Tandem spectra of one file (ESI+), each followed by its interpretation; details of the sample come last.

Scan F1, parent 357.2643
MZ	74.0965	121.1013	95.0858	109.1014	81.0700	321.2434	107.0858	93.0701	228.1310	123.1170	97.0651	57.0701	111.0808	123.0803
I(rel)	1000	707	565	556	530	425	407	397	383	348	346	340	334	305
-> Mass differences fit 2 H2O to 321.2434. Likely formula C20H36O5 ([M+H]+, ion C20H37O5+). Retention time: 6.1 min.
Chance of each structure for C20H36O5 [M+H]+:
- CCC1OC(=O)C(C)C(O)C(C)C(O)C(C)CC(C)C(=O)CCC1C 0.08
- CCC1OC(=O)C(C)C(O)C(C)C(O)C(C)CCC(=O)C(C)CC1C 0.05
- other 0.87

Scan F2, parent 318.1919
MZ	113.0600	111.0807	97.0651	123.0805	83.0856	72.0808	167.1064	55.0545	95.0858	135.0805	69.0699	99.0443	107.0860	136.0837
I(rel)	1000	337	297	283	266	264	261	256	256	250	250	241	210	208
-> Ion formula C15H28NO6+; adduct and structure open. A better scan would help confirm this. Retention time: 6.1 min.

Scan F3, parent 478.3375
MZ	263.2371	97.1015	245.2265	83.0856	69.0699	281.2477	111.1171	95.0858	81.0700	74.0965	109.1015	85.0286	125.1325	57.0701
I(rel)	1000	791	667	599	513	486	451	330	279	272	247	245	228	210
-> Small ions: 97.1015 C7H13+, 83.0856 C6H11+, 69.0699 C5H9+. Candidate ion formulas, none certain: C24H48NO8+ (91% of fragment height). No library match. Retention time: 6.4 min.

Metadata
Species named by the depositors: Cyanobacteria
MS platform: Q Exactive
Study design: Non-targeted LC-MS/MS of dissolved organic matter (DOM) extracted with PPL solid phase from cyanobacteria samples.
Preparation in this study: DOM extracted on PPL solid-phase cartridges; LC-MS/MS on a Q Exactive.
This injection: extract: PPL solid phase extraction; material: dissolved organic matter PPL extract
Data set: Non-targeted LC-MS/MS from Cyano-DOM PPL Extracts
